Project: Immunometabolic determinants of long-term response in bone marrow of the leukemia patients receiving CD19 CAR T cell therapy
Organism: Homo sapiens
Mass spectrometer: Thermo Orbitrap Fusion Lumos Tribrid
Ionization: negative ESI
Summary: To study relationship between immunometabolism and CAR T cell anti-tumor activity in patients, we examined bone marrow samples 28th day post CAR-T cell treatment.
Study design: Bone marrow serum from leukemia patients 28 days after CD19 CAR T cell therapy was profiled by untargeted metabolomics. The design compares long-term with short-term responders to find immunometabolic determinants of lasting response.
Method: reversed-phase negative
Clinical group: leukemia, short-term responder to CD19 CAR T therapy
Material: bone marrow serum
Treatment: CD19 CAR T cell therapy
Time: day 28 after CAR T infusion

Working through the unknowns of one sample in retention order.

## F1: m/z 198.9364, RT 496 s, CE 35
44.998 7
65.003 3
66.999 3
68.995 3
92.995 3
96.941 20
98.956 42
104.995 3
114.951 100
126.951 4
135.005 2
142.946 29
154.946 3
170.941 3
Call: Reads as inorganic or metal-containing ion.

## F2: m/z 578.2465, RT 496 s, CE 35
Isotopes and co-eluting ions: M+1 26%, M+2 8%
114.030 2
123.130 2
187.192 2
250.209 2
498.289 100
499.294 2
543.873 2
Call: Best ion formula, uncertain: C26H44NO9S2-.

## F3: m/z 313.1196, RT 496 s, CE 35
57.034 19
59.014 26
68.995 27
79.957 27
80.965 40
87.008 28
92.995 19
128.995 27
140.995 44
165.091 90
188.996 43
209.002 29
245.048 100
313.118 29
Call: Best ion formula, uncertain: C17H17N2O4-. A better scan would help confirm this. The spectrum may be mixed.

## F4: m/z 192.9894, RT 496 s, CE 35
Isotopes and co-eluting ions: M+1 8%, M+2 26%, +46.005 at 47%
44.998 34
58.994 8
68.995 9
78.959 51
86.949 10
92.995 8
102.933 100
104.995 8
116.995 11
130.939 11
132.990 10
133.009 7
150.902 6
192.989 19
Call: Best ion formula, uncertain: C5F7-. This ion alone may not settle the call. Some main peaks are unassigned, so the spectrum may be mixed.

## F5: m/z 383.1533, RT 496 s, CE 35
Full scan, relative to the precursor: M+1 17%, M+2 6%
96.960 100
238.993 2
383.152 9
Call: Likely formula C19H28O6S ([M-H]-, ion C19H27O6S-). Class: Steroids and steroid derivatives.
Candidates for C19H28O6S [M-H]-, with the chance of each: 0.22 3beta-sulfooxy-16alpha-hydroxy-androst-5-en-17-one, CC12CCC3C(CC=C4CC(OS(=O)(=O)O)CCC43C)C1CC(O)C2=O; 0.09 CC12CCC3C(C(O)C=C4CC(OS(=O)(=O)O)CCC43C)C1CCC2=O; 0.05 CC12CCC3C(CC=C4CC(O)(OS(=O)(=O)O)CCC43C)C1CCC2=O; 0.05 11-ketoetiocholanolone sulfate, CC12CC(=O)C3C(CCC4CC(OS(=O)(=O)O)CCC43C)C1CCC2=O; 0.04 19-hydroxy-17-oxoandrost-5-en-3-yl sulfuric acid, CC12CCC3C(CC=C4CC(OS(=O)(=O)O)CCC43CO)C1CCC2=O; 0.55 other

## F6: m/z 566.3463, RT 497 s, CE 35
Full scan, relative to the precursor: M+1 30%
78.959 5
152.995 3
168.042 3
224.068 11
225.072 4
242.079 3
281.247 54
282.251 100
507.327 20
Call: The ion is C27H53NO9P-.

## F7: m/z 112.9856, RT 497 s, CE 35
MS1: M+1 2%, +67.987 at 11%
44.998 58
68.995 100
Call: Neutral losses: CO2 to 68.995. Likely Trifluoroacetic acid, O=C(O)C(F)(F)F (C2HF3O2, [M-H]-). Class: Carboxylic acids and derivatives.
Candidates for C2HF3O2 [M-H]-, with the chance of each: 0.81 Trifluoroacetic acid, O=C(O)C(F)(F)F; 0.19 other

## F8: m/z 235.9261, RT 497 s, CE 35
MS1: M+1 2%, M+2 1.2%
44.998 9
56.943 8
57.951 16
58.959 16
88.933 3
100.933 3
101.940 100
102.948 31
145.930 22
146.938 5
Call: Reads as inorganic or metal-containing ion.

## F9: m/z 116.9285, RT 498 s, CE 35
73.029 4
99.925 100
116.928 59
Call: Reads as inorganic or metal-containing ion. A better scan would help confirm this.

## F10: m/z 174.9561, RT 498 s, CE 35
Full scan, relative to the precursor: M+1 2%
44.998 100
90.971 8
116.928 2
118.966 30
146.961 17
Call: Reads as inorganic or metal-containing ion.

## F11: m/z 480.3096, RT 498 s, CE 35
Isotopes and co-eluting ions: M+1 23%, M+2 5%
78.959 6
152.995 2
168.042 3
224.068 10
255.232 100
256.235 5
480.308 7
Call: Peaks explained: 255.232 C16H31O2-, 224.068 C7H15NO5P-. Likely formula C23H48NO7P ([M-H]-, ion C23H47NO7P-). Class: Glycerophospholipids.
Candidates for C23H48NO7P [M-H]-, with the chance of each: 0.30 CCCCCCCCCCCCCCCC(=O)OCC(O)COP(=O)(O)OCCN(C)C; 0.70 other

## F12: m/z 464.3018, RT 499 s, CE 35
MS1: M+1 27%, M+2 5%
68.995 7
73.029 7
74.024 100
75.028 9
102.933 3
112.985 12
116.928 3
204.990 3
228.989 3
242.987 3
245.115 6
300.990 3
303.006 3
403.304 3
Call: Likely glycocholic acid, CC(CCC(=O)NCC(=O)O)C1CCC2C3C(O)CC4CC(O)CCC4(C)C3CC(O)C12C or a close isomer (C26H43NO6, [M-H]-). Class: Steroids and steroid derivatives. A better scan would help confirm this.
Candidates for C26H43NO6 [M-H]-, with the chance of each: 0.47 glycocholic acid, CC(CCC(=O)NCC(=O)O)C1CCC2C3C(O)CC4CC(O)CCC4(C)C3CC(O)C12C; 0.08 glycohyocholic acid, CC(CCC(=O)NCC(=O)O)C1CCC2C3C(O)C(O)C4CC(O)CCC4(C)C3CCC12C; 0.05 CC(CCC(=O)NCC(=O)O)C1CCC2C3CC(O)C4CC(O)CCC4(C)C3CC(O)C12C; 0.05 CC(CCC(=O)NCC(=O)O)C1CCC2C3(O)CCC4CC(O)CCC4(C)C3CC(O)C12C; 0.35 other

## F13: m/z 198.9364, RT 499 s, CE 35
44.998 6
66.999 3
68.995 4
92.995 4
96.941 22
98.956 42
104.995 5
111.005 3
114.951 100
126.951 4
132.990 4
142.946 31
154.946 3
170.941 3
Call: Reads as inorganic or metal-containing ion.

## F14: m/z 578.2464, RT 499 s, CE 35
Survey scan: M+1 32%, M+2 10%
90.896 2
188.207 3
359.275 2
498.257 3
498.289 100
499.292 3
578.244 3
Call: Best ion formula, uncertain: C26H44NO9S2-.

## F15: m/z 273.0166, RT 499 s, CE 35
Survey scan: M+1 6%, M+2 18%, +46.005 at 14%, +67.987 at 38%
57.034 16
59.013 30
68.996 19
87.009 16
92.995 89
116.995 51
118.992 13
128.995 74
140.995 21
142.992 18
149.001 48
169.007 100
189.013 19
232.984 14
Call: No formula scored well. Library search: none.

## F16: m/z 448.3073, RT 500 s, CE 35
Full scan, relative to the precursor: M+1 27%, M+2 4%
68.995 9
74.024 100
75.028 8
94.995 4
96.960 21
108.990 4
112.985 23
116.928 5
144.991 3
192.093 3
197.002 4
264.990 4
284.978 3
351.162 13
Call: Tentatively glycodeoxycholic acid, CC(CCC(=O)NCC(=O)O)C1CCC2C3CCC4CC(O)CCC4(C)C3CC(O)C12C or a related isomer (C26H43NO5, [M-H]-). Class: Steroids and steroid derivatives.
Candidates for C26H43NO5 [M-H]-, with the chance of each: 0.26 glycodeoxycholic acid, CC(CCC(=O)NCC(=O)O)C1CCC2C3CCC4CC(O)CCC4(C)C3CC(O)C12C; 0.03 Glycohyodeoxycholic acid, CC(CCC(=O)NCC(=O)O)C1CCC2C3CC(O)C4CC(O)CCC4(C)C3CCC12C; 0.71 other

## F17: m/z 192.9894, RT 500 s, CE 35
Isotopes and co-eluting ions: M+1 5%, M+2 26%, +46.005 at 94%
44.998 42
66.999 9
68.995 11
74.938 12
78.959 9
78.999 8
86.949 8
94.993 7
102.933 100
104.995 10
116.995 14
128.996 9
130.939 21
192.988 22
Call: Best ion formula, uncertain: C5F7-. This ion alone may not settle the call. Some main peaks are unassigned, so the spectrum may be mixed.

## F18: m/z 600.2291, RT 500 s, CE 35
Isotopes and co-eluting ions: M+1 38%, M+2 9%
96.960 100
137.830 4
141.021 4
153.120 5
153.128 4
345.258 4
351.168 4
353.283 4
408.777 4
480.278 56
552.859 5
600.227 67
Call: Best ion formula, uncertain: C26H43NNaO9S2-. This ion alone may not settle the call.

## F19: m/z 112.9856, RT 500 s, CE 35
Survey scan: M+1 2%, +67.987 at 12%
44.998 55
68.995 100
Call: Neutral losses: CO2 to 68.995. Likely Trifluoroacetic acid, O=C(O)C(F)(F)F (C2HF3O2, [M-H]-). Class: Carboxylic acids and derivatives.
Candidates for C2HF3O2 [M-H]-, with the chance of each: 0.81 Trifluoroacetic acid, O=C(O)C(F)(F)F; 0.19 other

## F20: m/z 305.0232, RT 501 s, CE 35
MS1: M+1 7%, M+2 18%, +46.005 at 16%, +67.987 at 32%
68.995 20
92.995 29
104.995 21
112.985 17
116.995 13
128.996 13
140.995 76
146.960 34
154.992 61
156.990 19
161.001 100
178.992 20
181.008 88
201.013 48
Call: Reads as salt cluster ion (C8H12O8Na3-). A better scan would help confirm this.

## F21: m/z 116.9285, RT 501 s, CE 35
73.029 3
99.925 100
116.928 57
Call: Reads as inorganic or metal-containing ion. A better scan would help confirm this.

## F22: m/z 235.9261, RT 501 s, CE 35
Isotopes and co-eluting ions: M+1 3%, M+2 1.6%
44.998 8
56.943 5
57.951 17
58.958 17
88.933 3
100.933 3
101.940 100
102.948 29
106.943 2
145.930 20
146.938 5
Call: Reads as inorganic or metal-containing ion.

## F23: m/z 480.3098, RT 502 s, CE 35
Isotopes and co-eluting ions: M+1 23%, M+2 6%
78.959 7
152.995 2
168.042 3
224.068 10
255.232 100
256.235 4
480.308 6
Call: Main product ions: 255.232 C16H31O2-, 224.068 C7H15NO5P-, 78.959 O3P-. Likely formula C23H48NO7P ([M-H]-, ion C23H47NO7P-). Class: Glycerophospholipids.
Candidates for C23H48NO7P [M-H]-, with the chance of each: 0.30 CCCCCCCCCCCCCCCC(=O)OCC(O)COP(=O)(O)OCCN(C)C; 0.70 other

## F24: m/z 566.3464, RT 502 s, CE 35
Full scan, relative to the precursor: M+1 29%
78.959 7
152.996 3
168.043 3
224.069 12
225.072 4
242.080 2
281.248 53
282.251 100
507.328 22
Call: Main product ions: 281.248 C18H33O2-, 224.069 C7H15NO5P-, 78.959 O3P-. The ion is C27H53NO9P-. Some main peaks are unassigned, so the spectrum may be mixed.

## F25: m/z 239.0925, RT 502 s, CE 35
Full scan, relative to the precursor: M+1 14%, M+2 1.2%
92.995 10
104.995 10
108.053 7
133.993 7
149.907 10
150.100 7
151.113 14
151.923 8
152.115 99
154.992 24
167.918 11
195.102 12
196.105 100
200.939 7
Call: Neutral losses: CO2 to 195.102. Peaks explained: 195.102 C11H15O3-, 151.113 C10H15O-. Likely formula C12H16O5 ([M-H]-, ion C12H15O5-). Some main peaks are unassigned, so the spectrum may be mixed.

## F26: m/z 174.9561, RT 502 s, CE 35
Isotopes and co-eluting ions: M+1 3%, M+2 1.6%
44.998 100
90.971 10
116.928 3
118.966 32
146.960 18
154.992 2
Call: Reads as inorganic or metal-containing ion.

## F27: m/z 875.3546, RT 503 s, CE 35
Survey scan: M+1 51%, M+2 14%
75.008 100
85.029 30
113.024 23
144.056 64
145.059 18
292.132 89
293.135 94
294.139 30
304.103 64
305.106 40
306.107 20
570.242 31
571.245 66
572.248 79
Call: Peaks explained: 144.056 C8H6N3-, 113.024 C5H5O3-, 85.029 C4H5O2-, 75.008 C2H3O3-. Tentatively CCC(C(C)OC1OC(C(=O)O)C(O)C(O)C1O)n1ncn(-c2ccc(N3CCN(c4ccc(OCC5COC(Cn6cncn6)(c6ccc(F)cc6F)C5)cc4)CC3)cc2)c1=O or a related isomer (C43H50F2N8O10, [M-H]-).
Candidates for C43H50F2N8O10 [M-H]-, with the chance of each: 0.32 CCC(C(C)OC1OC(C(=O)O)C(O)C(O)C1O)n1ncn(-c2ccc(N3CCN(c4ccc(OCC5COC(Cn6cncn6)(c6ccc(F)cc6F)C5)cc4)CC3)cc2)c1=O; 0.68 other

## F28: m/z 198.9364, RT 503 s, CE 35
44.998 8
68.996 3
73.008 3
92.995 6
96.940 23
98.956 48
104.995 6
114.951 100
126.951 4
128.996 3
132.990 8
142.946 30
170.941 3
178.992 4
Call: Reads as inorganic or metal-containing ion.

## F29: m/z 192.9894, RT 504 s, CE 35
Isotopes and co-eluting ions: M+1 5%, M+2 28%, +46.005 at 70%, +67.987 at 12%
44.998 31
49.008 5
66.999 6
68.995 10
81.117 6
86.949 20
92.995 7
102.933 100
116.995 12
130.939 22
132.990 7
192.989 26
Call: Best ion formula, uncertain: C5F7-. This ion alone may not settle the call. Some main peaks are unassigned, so the spectrum may be mixed.
